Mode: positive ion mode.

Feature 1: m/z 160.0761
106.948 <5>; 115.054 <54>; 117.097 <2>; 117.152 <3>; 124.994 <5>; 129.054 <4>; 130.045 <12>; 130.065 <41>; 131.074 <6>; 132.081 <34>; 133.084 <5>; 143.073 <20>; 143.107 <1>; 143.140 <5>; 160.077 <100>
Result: Tentative formulas, best first: C10H10NO+ 0.94. If right, neutral C10H9NO, [M+H]+. Assuming C10H10NO+: assigned ions: 132.081 C9H10N+, 130.065 C9H8N+, 115.054 C9H7+. Mass differences fit CO to 132.081, CH2O to 130.065, CH3NO to 115.054. It comes off at 0.3 min.

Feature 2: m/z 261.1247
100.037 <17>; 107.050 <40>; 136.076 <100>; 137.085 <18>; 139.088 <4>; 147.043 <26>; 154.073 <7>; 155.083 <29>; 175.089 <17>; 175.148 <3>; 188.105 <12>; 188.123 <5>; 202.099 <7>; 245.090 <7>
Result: Ion formula C14H17N2O3+; adduct and structure open. This scan alone may not settle the call. It comes off at 1.4 min.

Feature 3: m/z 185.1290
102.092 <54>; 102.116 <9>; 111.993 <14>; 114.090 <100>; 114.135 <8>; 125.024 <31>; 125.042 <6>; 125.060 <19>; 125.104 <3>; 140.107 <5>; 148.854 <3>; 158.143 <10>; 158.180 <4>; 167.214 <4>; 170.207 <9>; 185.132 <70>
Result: Low-mass fragments fit 102.092 C5H12NO+. It comes off at 1.7 min.

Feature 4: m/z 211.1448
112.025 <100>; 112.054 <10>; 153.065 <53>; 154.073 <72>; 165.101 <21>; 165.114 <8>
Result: C11H19N2O2+; most likely C11H18N2O2 as [M+H]+. No structure assigned. It comes off at 1.7 min.
Peaks:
165.101: C9H13N2O+ (loss of C2H6O)
154.073: C7H10N2O2+•
153.065: C7H9N2O2+ (loss of C4H10)
Possible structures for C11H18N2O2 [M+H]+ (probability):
0.30 Cyclo(proline-leucine), CC(C)CC1NC(=O)C2CCCN2C1=O
0.70 other

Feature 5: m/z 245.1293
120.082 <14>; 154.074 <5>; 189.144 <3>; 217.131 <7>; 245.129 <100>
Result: Ion formula C14H17N2O2+; adduct and structure open. This scan alone may not settle the call. It comes off at 2.0 min.

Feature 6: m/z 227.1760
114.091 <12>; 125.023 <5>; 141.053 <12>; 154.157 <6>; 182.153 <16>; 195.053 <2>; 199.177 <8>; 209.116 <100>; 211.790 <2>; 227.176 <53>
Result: Tentative composition C12H23N2O2+. This scan alone may not settle the call. Some main peaks are unassigned, so the spectrum may be mixed. It comes off at 2.4 min.

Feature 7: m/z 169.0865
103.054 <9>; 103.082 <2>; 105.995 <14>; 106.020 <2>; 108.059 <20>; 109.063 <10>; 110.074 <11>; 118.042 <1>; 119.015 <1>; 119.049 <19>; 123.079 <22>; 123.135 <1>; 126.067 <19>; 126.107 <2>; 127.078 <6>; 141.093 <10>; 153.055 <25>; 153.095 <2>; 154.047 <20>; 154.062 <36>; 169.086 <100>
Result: C9H13O3+; most likely C9H12O3 as [M+H]+. No structure assigned. It comes off at 2.6 min.
Peaks:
169.086: precursor
154.062: C8H10O3+•
153.055: C8H9O3+ (loss of CH4)
119.049: C8H7O+ (loss of CH6O2)
103.054: C8H7+ (loss of CH6O3)

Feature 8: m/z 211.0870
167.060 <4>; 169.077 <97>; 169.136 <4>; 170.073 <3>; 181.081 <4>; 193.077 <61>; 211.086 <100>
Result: Tentatively 1-acetyl beta carboline, CC(=O)c1nccc2c1[nH]c1ccccc12 (C13H10N2O, [M+H]+). This scan alone may not settle the call. It comes off at 3.2 min.
Peaks:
211.086: precursor
169.077: C11H9N2+ (loss of C2H2O)
167.060: C11H7N2+ (loss of C2H4O)
Possible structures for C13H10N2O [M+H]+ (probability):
0.53 1-acetyl beta carboline, CC(=O)c1nccc2c1[nH]c1ccccc12
0.04 1-(9H-pyrido[3,4-b]indol-3-yl)ethanone, CC(=O)c1cc2c(cn1)[nH]c1ccccc12
0.43 other

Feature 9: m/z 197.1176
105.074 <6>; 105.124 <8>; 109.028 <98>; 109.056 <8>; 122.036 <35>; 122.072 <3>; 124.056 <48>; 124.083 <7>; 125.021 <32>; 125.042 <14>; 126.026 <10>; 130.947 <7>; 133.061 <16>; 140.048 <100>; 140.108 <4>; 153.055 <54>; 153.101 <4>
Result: Tentative composition C11H17O3+. It comes off at 3.4 min.
Peaks:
153.055: C8H9O3+ (loss of C3H8)
140.048: C7H8O3+•
122.036: C7H6O2+•
109.028: C6H5O2+ (loss of C5H12O)
Possible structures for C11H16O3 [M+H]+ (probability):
0.10 2-hexyl-3-hydroxypyran-4-one, CCCCCCc1occc(=O)c1O
0.07 Angupyrone E, CCC(O)CCc1ccc(C)c(=O)o1
0.05 1,2-dimethoxy-4-propan-2-yloxybenzene, COc1ccc(OC(C)C)cc1OC
0.04 2,4-diethoxy-1-methoxybenzene, CCOc1ccc(OC)c(OCC)c1
0.74 other

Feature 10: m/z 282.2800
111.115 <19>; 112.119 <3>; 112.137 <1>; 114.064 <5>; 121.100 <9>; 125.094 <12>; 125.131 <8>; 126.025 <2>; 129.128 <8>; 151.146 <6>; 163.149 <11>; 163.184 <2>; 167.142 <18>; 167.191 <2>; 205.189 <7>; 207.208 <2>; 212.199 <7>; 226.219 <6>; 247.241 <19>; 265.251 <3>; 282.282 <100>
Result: Mass differences fit NH3 to 265.251, H2O + NH3 to 247.241. Low-mass fragments fit 129.128 C8H17O+, 125.131 C9H17+. It comes off at 5.2 min.

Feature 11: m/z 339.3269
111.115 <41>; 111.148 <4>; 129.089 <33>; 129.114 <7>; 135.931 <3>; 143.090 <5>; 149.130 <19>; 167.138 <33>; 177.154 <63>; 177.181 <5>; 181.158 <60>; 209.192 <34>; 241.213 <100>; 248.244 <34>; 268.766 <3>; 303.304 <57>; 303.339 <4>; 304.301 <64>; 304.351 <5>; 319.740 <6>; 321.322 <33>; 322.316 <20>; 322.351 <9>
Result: Ion formula C22H43O2+; adduct and structure open. This scan alone may not settle the call. Some main peaks are unassigned, so the spectrum may be mixed. It comes off at 5.5 min.

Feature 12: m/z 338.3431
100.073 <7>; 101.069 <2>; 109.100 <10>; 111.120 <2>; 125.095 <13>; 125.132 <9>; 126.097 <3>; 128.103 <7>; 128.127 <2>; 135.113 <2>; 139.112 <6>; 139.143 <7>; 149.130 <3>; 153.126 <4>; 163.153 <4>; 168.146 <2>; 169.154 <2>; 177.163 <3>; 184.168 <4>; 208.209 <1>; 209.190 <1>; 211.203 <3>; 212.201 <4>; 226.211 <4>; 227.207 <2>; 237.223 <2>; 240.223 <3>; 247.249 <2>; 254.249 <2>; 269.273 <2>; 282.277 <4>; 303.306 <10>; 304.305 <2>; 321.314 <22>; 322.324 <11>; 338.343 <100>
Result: C22H44NO+; most likely C22H43NO as [M+H]+. No structure assigned. It comes off at 6.1 min.
Peaks:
338.343: precursor
321.314: C22H41O+ (loss of NH3)
303.306: C22H39+ (loss of H2O + NH3)
282.277: C18H36NO+ (loss of C4H8)
254.249: C16H32NO+ (loss of C6H12)
212.201: C13H26NO+ (loss of C9H18)
209.190: C14H25O+ (loss of C8H19N)
177.163: C13H21+ (loss of C9H23NO)
139.112: C9H15O+ (loss of C13H29N)
125.132: C9H17+
109.100: C8H13+

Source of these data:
Species: Salinispora cortesiana
Acquired on: 6520 Quadrupole Time-of-Flight LC/MS
Preparation in this study: Cultures grown in A1 medium, extracted with ethyl acetate at day 7 and 12; LC-MS on an Agilent 6520 Q-TOF, positive ionization.
Time: day 7
Strain: CNY_202
Setting: isolation site: Sea of Cortez
Extract: ethyl acetate
Medium: A1 medium
Study: Salinispora chemotyping project
